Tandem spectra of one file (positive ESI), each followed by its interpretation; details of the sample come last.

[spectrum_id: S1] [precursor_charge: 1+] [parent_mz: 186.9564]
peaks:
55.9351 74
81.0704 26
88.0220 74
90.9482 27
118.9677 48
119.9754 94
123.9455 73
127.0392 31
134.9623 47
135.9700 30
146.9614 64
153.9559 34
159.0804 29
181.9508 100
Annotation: Likely inorganic or metal-containing ion. Estimated probability 0.80. tR 0.3 min.

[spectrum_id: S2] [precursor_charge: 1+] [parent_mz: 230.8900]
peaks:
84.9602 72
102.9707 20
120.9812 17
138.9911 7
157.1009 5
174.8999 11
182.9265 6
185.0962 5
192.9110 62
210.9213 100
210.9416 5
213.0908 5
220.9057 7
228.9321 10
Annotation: Likely inorganic or metal-containing ion. Estimated probability 0.80. tR 0.3 min.

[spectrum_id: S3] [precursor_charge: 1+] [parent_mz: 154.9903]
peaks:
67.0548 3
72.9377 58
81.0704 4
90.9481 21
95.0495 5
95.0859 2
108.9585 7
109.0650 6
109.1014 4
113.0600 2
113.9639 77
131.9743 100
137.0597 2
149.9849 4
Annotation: Likely inorganic or metal-containing ion. Estimated probability 0.80. tR 0.3 min.

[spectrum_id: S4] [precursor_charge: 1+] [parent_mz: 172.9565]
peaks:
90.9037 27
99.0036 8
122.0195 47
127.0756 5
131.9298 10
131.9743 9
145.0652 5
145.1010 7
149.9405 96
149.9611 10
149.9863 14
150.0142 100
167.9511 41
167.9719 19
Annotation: Probably not a sample metabolite as such: iron adduct ion, FeC4H6N2Cl+. Estimated probability 0.94. tR 0.4 min.

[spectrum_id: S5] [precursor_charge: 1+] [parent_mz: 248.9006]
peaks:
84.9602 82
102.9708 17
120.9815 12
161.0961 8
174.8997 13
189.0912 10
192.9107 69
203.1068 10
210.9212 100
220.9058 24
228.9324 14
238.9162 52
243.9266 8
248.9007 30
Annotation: Likely inorganic or metal-containing ion. Estimated probability 0.80. tR 0.4 min.

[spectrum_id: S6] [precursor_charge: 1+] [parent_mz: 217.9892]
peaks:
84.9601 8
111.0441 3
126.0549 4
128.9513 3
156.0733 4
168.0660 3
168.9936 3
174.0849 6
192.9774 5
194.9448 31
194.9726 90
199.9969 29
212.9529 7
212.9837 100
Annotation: Likely inorganic or metal-containing ion. Estimated probability 0.80. tR 0.4 min.

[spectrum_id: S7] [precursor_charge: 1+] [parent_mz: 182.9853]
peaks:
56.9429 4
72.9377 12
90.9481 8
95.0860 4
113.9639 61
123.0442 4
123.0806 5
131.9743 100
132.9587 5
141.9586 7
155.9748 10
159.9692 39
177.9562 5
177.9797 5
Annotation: Probably not a sample metabolite as such: iron adduct ion, FeC5H7N2O2+. A better scan would help confirm this. Estimated probability 0.89. tR 0.4 min.

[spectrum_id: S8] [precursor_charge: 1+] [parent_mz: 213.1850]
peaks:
55.0549 42 C4H7+ (loss of C9H18O2)
57.0707 42 C4H9+ (loss of C9H16O2)
69.0705 65 C5H9+ (loss of C8H16O2)
71.0498 42 C4H7O+ (loss of C9H18O)
81.0704 75 C6H9+ (loss of C7H16O2)
83.0861 54 C6H11+ (loss of C7H14O2)
84.9602 100
88.0762 65
93.0705 53 C7H9+ (loss of C6H16O2)
95.0860 83 C7H11+ (loss of C6H14O2)
107.0859 57 C8H11+ (loss of C5H14O2)
121.1014 55
153.0549 51
213.1850 51 C13H25O2+ (precursor)
Annotation: C13H25O2+; most likely C13H24O2 as [M+H]+. No structure assigned. Estimated probability 0.98. tR 0.5 min.

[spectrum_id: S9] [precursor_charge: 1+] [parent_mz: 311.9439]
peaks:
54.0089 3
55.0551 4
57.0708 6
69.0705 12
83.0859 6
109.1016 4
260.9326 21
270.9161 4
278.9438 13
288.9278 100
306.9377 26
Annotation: Likely inorganic or metal-containing ion. Estimated probability 0.80. tR 0.5 min.

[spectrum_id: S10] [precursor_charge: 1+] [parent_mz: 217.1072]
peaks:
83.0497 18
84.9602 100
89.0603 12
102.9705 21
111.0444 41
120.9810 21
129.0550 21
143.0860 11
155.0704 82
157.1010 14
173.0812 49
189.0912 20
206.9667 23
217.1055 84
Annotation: Small ions: 173.0812 C8H13O4+, 155.0704 C8H11O3+, 129.0550 C6H9O3+, 111.0444 C6H7O2+, 89.0603 C4H9O2+, 83.0497 C5H7O+. tR 0.5 min.

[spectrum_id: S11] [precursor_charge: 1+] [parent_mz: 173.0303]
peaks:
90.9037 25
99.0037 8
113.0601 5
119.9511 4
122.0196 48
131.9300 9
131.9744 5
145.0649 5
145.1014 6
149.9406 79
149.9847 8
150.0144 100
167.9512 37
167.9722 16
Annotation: Not annotated. tR 0.5 min.

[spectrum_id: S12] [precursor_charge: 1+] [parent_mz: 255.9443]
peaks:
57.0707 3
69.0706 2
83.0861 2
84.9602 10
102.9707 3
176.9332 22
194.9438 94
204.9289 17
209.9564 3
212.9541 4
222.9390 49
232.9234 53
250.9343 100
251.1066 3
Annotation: Likely inorganic or metal-containing ion. Estimated probability 0.80. tR 0.6 min.

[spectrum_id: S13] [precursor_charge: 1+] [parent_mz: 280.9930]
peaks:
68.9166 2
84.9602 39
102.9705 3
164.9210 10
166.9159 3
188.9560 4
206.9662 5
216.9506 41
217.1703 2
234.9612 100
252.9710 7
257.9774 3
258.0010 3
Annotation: Likely inorganic or metal-containing ion. Estimated probability 0.80. tR 0.6 min.

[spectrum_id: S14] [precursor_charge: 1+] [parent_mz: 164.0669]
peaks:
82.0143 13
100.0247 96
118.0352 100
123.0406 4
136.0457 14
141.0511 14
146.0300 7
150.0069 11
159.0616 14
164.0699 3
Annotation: Probably not a sample metabolite as such: magnesium adduct ion, MgC6H10N3O+. Estimated probability 0.56. tR 0.6 min.

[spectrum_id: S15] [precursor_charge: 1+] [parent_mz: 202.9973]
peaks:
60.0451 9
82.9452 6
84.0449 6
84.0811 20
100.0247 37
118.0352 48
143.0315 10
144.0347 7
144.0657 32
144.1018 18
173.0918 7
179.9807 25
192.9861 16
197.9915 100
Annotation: No annotation. tR 0.6 min.

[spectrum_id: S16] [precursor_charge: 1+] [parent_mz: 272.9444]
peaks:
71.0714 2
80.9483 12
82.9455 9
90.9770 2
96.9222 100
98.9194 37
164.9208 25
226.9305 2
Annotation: Likely inorganic or metal-containing ion. Estimated probability 0.80. tR 0.6 min.

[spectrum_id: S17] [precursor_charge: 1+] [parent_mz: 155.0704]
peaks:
59.0499 60 C3H7O+ (loss of C5H4O2)
61.0114 100
67.0549 45 C5H7+ (loss of C3H4O3)
72.9377 41
81.0704 48 C6H9+ (loss of C2H2O3)
95.0495 73 C6H7O+ (loss of C2H4O2)
95.0859 35
96.9877 36
109.0651 88 C7H9O+ (loss of CH2O2)
109.1014 51
113.9639 57
131.9743 95
137.0598 41 C8H9O2+ (loss of H2O)
155.0701 75 C8H11O3+ (precursor)
Annotation: C8H11O3+; most likely C8H10O3 as [M+H]+. No structure assigned. Estimated probability 0.91. tR 0.7 min.

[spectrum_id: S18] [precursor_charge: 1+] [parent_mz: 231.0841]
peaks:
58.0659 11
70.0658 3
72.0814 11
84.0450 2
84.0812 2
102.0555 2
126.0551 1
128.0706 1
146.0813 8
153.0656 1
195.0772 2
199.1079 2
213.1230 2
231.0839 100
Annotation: Small ions: 128.0706 C6H10NO2+, 126.0551 C6H8NO2+, 102.0555 C4H8NO2+, 84.0812 C5H10N+, 84.0450 C4H6NO+, 72.0814 C4H10N+, 70.0658 C4H8N+. Commonly read as 84.0450 (glutamate or glutamine fragment), 70.0658 (proline immonium), though other structures fit. tR 0.7 min.

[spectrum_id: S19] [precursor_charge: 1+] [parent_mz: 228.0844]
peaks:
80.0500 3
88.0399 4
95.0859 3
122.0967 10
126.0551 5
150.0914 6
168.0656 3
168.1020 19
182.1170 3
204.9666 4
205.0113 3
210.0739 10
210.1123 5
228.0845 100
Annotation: C8H15NNaO5+; most likely C8H15NO5 as [M+Na]+. No structure assigned. tR 0.8 min.

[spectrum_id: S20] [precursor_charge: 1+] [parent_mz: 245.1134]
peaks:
72.0814 10 C4H10N+ (loss of C6H7NO5)
116.0712 1 C5H10NO2+ (loss of C5H7NO3)
137.0708 2 C7H9N2O+ (loss of C3H8O4)
138.0553 1 C7H8NO2+ (loss of C3H9NO3)
170.0816 1 C8H12NO3+ (loss of C2H5NO2)
184.0846 1
185.0923 1 C8H13N2O3+ (loss of C2H4O2)
186.1000 20
197.0924 1 C9H13N2O3+ (loss of CH4O2)
199.1081 2 C9H15N2O3+ (loss of CH2O2)
209.0919 4 C10H13N2O3+ (loss of 2 H2O)
227.1024 2 C10H15N2O4+ (loss of H2O)
230.0898 16 C9H14N2O5+•
245.1141 100 C10H17N2O5+ (precursor)
Annotation: Likely Palythine, COC1=C(NCC(=O)O)CC(O)(CO)CC1=N (C10H16N2O5, [M+H]+). Class: Carboxylic acids and derivatives. Estimated probability 0.77. tR 0.8 min.
Chance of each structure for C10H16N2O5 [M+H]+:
  Palythine, COC1=C(NCC(=O)O)CC(O)(CO)CC1=N (0.77)
  something else (0.23)

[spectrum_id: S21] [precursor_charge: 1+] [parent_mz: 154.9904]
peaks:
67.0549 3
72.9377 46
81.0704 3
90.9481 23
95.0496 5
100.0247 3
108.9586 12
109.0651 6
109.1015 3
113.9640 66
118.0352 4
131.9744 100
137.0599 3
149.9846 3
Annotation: Likely inorganic or metal-containing ion. Estimated probability 0.80. tR 0.8 min.

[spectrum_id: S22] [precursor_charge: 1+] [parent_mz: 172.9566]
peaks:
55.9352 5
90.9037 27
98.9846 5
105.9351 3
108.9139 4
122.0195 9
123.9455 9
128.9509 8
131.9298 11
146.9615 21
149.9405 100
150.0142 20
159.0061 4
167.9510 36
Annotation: Likely inorganic or metal-containing ion. Estimated probability 0.80. tR 0.8 min.

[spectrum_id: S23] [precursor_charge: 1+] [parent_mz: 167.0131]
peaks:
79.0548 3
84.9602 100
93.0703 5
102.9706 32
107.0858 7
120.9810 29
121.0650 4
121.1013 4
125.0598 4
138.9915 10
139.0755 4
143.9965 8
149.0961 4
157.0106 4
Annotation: Likely inorganic or metal-containing ion. Estimated probability 0.80. tR 0.8 min.

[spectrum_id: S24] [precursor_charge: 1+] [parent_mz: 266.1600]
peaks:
57.0342 6 C3H5O+
60.0451 1 C2H6NO+
60.0814 1 C3H10N+
73.0290 10 C3H5O2+ (loss of C8H19NO4)
75.0446 3 C3H7O2+ (loss of C8H17NO4)
101.0601 3 C5H9O2+ (loss of C6H15NO4)
103.0394 14 C4H7O3+ (loss of C7H17NO3)
104.1072 2 C5H14NO+ (loss of C6H10O5)
147.0653 2 C6H11O4+ (loss of C5H13NO2)
175.0605 2
212.0919 1
230.1024 2
248.1126 6
266.1596 100 C11H24NO6+ (precursor)
Annotation: C11H24NO6+; most likely C11H24NO6 as [M]+. No structure assigned. Estimated probability 0.86. tR 0.8 min.

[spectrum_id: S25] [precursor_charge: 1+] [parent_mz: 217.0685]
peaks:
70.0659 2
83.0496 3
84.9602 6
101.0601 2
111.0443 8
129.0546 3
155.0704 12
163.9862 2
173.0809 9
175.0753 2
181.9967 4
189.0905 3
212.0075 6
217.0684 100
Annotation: Small ions: 101.0601 C5H9O2+. tR 0.8 min.

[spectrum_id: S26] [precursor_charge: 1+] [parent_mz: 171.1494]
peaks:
55.0550 10 C4H7+ (loss of C5H12N2O)
69.0706 8 C5H9+ (loss of C4H10N2O)
72.0450 67 C3H6NO+ (loss of C6H13N)
83.0861 23 C6H11+ (loss of C3H8N2O)
89.0714 93 C3H9N2O+ (loss of C6H10)
97.0080 9
97.0288 7
97.0652 8 C6H9O+ (loss of C3H10N2)
111.0444 18
125.0600 7
139.0390 7
147.9452 8
148.0181 16
171.1496 100 C9H19N2O+ (precursor)
Annotation: C9H19N2O+; most likely C9H18N2O as [M+H]+. No structure assigned. Estimated probability 0.88. tR 0.8 min.
Chance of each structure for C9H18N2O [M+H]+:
  3-Cyclohexyl-1,1-dimethylurea, CN(C)C(=O)NC1CCCCC1 (0.33)
  something else (0.67)

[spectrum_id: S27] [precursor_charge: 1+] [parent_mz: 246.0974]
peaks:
122.0602 4 C7H8NO+ (loss of C3H8O5)
136.0758 4 C8H10NO+ (loss of C2H6O5)
140.0707 3 C7H10NO2+ (loss of C3H6O4)
146.0812 6 C6H12NO3+ (loss of C4H4O3)
152.0706 15 C8H10NO2+ (loss of C2H6O4)
154.0862 6 C8H12NO2+ (loss of C2H4O4)
168.0656 4 C8H10NO3+ (loss of C2H6O3)
172.0604 4 C7H10NO4+ (loss of C3H6O2)
182.0812 7 C9H12NO3+ (loss of CH2O2 + H2O)
198.0761 5 C9H12NO4+ (loss of CH4O2)
200.0918 27 C9H14NO4+ (loss of CH2O2)
210.0761 10 C10H12NO4+ (loss of 2 H2O)
228.0865 4 C10H14NO5+ (loss of H2O)
246.0971 100 C10H16NO6+ (precursor)
Annotation: [M+H]+ of C10H15NO6; best candidate, uncertain: Mycosporine glycine, COC1=C(NCC(=O)O)CC(O)(CO)CC1=O. Class: Carboxylic acids and derivatives. Estimated probability 0.53. tR 0.9 min.
Chance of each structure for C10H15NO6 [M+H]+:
  Mycosporine glycine, COC1=C(NCC(=O)O)CC(O)(CO)CC1=O (0.53)
  something else (0.47)

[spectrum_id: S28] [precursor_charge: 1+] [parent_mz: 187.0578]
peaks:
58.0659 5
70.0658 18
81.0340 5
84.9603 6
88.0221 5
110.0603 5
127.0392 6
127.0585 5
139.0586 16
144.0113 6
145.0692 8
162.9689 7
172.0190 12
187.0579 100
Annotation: Small ions: 110.0603 C6H8NO+. tR 0.9 min.

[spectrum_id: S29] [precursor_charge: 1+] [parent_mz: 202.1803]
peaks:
60.0451 1
62.0608 17 C2H8NO+ (loss of C9H16O)
83.0496 1
84.0449 2
85.0652 2 C5H9O+ (loss of C6H15NO)
98.0604 1
99.0445 1
102.0917 48 C5H12NO+ (loss of C6H12O)
123.1170 2 C9H15+ (loss of C2H9NO2)
125.0601 1
128.0705 2
142.0862 2
146.1177 1
202.1802 100 C11H24NO2+ (precursor)
Annotation: Likely 4-Hydroxy-1-(2-hydroxyethyl)-2,2,6,6-tetramethylpiperidine, CC1(C)CC(O)CC(C)(C)N1CCO (C11H23NO2, [M+H]+). Class: Piperidines. Estimated probability 0.76. tR 0.9 min.
Chance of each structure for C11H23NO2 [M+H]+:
  4-Hydroxy-1-(2-hydroxyethyl)-2,2,6,6-tetramethylpiperidine, CC1(C)CC(O)CC(C)(C)N1CCO (0.76)
  1-(2-hydroxyethyl)-2,2,5,6-tetramethylpiperidin-4-ol, CC1C(O)CC(C)(C)N(CCO)C1C (0.04)
  1-(2-hydroxyethyl)-2,2,5,5-tetramethylpiperidin-4-ol, CC1(C)CN(CCO)C(C)(C)CC1O (0.04)
  something else (0.16)

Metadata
Source given for the study: dissolved organic matter
Mass spectrometer: Q Exactive Plus
Preparation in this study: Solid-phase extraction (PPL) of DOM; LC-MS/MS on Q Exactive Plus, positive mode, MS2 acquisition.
Material: dissolved organic matter, PPL extract
Dataset: NIOZ data for DOM interlaboratory study
Tags: NIOZ DOM interlaboratory study data
